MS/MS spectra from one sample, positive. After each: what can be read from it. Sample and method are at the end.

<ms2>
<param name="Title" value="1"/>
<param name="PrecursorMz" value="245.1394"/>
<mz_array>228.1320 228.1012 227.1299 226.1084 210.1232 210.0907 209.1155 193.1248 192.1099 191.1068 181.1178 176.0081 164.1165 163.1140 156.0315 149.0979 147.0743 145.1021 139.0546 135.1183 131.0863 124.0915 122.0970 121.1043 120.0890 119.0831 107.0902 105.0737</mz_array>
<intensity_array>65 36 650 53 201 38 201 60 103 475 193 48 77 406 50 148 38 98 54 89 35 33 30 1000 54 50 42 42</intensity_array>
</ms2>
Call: Ion formula probably C12H21O5+. A better scan would help confirm this. Some main peaks are unassigned, so the spectrum may be mixed. Retention time: 159 s.

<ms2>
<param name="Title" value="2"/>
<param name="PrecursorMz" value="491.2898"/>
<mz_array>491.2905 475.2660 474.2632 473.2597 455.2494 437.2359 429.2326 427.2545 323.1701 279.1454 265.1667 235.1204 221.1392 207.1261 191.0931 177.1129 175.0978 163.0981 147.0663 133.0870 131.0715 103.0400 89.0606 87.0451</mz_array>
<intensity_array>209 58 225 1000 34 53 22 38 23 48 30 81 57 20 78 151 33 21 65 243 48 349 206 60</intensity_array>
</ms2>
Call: Ion formula probably C28H44O5P+. This spectrum alone may not be enough to confirm it. Retention time: 164 s.

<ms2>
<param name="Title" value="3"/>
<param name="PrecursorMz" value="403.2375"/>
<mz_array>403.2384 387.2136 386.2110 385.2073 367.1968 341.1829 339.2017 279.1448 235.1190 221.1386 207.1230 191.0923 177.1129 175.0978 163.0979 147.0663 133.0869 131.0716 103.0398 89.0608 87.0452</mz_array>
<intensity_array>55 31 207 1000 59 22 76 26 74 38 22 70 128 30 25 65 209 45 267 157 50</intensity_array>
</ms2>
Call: Likely magnesium adduct ion: MgC14H36N4O6Na+. Estimated probability 0.73. Retention time: 151 s.

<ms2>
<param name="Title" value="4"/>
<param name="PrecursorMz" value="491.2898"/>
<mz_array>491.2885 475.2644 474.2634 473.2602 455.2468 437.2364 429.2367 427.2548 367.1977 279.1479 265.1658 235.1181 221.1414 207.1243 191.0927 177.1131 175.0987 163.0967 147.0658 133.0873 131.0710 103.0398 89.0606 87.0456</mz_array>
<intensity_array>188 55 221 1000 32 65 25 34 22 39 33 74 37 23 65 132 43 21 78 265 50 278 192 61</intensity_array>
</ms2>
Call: Ion formula probably C28H44O5P+. This spectrum alone may not be enough to confirm it. Retention time: 165 s.

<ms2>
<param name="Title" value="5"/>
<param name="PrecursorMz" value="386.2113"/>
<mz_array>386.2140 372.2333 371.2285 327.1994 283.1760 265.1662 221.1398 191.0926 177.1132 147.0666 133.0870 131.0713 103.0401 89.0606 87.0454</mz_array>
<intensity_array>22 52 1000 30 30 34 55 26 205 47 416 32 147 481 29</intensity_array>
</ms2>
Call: Likely magnesium adduct ion: MgC13H34N2O9+. A better scan would help confirm this. Estimated probability 0.72. Retention time: 151 s.

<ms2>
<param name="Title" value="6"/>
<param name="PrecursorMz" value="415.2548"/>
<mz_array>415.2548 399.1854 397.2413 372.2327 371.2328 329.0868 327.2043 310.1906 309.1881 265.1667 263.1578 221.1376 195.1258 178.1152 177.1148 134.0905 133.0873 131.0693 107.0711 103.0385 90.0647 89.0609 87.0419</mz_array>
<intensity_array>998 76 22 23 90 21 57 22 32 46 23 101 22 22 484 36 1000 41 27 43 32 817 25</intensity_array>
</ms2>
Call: Composition C18H39O10+; not identified further. A better scan would help confirm this. Retention time: 155 s.

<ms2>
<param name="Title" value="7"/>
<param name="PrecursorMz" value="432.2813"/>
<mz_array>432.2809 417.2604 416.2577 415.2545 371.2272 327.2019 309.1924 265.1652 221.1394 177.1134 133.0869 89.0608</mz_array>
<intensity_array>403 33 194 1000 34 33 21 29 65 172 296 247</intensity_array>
<annotation>"precursor" "" "" "C18H39O10+ loss of NH3" "" "" "" "" "" "" "" ""</annotation>
</ms2>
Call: Likely Nonaethylene glycol, OCCOCCOCCOCCOCCOCCOCCOCCOCCO (C18H38O10, [M+NH4]+). Class: Organooxygen compounds. Estimated probability 0.87. Retention time: 156 s.
Structure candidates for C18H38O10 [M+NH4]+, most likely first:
- Nonaethylene glycol, OCCOCCOCCOCCOCCOCCOCCOCCOCCO, p=87%
- other, p=13%

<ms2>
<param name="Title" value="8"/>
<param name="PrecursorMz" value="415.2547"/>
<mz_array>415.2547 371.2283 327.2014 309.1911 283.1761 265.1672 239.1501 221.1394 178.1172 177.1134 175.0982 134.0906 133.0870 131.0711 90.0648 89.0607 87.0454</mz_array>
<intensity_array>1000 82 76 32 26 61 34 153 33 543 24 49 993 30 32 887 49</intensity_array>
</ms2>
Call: Composition C18H39O10+; not identified further. A better scan would help confirm this. Retention time: 156 s.

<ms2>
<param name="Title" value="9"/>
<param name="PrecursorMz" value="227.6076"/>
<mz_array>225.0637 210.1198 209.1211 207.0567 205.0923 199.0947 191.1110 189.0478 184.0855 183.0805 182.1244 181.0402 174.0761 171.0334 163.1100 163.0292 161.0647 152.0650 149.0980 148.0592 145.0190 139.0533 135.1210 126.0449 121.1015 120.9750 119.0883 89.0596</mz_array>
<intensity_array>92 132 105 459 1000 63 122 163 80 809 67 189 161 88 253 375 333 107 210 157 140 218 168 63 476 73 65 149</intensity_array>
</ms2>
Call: No annotation. Retention time: 158 s.

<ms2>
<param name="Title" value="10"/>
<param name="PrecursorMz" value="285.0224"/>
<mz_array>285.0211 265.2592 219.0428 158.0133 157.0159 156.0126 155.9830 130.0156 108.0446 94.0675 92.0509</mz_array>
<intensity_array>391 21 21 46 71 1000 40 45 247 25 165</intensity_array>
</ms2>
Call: Composition C10H10ClN4O2S+; not identified further. A better scan would help confirm this. Retention time: 165 s.

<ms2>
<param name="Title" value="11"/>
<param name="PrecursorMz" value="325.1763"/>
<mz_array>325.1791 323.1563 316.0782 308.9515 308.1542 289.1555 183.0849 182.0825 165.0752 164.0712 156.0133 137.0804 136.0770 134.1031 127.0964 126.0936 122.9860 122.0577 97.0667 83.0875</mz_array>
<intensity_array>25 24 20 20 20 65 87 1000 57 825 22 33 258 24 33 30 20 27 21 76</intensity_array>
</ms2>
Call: Ion formula probably C16H25N2O5+. This spectrum alone may not be enough to confirm it. Retention time: 166 s.

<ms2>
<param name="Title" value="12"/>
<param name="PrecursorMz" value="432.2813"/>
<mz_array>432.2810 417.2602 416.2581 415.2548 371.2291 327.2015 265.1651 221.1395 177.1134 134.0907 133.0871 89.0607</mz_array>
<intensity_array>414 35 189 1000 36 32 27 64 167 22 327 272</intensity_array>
<annotation>"precursor" "" "" "C18H39O10+ loss of NH3" "" "" "" "" "" "" "" ""</annotation>
</ms2>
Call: Tentatively Nonaethylene glycol, OCCOCCOCCOCCOCCOCCOCCOCCOCCO (C18H38O10, [M+NH4]+). Another ion of the same compound would help confirm this. Estimated probability 0.55. Retention time: 155 s.

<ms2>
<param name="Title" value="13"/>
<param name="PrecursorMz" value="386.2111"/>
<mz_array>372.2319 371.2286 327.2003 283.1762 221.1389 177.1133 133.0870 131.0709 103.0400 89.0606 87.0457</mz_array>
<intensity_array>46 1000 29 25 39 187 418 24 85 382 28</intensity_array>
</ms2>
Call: Likely magnesium adduct ion: MgC13H34N2O9+. Estimated probability 0.74. Retention time: 150 s.

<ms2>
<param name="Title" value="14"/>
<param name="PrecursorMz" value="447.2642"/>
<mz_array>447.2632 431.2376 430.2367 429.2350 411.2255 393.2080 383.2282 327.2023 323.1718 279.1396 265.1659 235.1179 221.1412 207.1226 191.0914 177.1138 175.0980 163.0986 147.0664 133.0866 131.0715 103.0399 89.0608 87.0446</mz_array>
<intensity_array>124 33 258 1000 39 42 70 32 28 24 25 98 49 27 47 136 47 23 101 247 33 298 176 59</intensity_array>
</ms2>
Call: Fragments with one fitting formula: 87.0446 C4H7O2+. Retention time: 160 s.

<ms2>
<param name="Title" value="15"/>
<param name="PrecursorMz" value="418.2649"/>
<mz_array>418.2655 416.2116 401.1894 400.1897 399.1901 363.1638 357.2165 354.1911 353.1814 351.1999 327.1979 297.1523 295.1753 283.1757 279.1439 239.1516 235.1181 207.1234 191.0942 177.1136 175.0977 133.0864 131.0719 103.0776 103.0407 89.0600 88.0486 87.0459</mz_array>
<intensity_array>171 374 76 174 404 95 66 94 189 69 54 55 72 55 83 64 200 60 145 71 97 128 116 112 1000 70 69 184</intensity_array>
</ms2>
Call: Fragments with one fitting formula: 89.0600 C4H9O2+. Retention time: 153 s.

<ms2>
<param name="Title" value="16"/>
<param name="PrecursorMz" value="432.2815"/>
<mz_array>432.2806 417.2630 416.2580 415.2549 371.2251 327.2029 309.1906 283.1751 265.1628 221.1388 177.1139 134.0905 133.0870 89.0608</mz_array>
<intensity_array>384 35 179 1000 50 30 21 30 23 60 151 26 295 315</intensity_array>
<annotation>"precursor" "" "" "C18H39O10+ loss of NH3" "C16H35O9+ loss of C2H7NO" "" "" "" "" "C10H21O5+" "" "" "" ""</annotation>
</ms2>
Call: Tentatively Nonaethylene glycol, OCCOCCOCCOCCOCCOCCOCCOCCOCCO (C18H38O10, [M+NH4]+). Another ion of the same compound would help confirm this. Estimated probability 0.53. Retention time: 155 s.

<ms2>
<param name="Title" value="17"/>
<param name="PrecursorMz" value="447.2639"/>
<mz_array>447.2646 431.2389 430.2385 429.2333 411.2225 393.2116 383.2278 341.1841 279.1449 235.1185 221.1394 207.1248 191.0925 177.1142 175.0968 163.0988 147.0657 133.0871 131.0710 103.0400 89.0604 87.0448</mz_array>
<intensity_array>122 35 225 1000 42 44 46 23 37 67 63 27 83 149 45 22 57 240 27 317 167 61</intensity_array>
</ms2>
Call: Fragments with one fitting formula: 89.0604 C4H9O2+, 87.0448 C4H7O2+. Commonly read as 89.0604 (polyethylene glycol unit), though other structures fit. Retention time: 159 s.

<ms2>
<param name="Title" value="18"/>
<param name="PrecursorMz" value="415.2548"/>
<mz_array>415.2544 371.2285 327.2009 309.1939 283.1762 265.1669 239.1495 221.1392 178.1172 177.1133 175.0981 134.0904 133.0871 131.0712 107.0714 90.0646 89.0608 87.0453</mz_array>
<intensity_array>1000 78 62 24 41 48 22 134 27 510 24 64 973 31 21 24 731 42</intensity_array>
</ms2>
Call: Composition C18H39O10+; not identified further. A better scan would help confirm this. Retention time: 157 s.

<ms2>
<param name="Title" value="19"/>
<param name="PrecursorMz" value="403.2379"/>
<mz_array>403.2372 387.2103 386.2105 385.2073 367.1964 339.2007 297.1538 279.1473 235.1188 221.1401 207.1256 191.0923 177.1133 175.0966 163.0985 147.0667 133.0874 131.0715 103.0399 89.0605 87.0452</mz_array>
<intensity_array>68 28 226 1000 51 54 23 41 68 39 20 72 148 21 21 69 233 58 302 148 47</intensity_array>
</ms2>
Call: Likely magnesium adduct ion: MgC14H36N4O6Na+. Estimated probability 0.73. Retention time: 152 s.

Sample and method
Source: Homo sapiens
MS platform: maXis
Study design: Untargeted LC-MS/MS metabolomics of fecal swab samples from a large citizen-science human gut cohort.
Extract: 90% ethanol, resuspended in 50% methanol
Material: feces
Data set: AmericanGut3K dataset
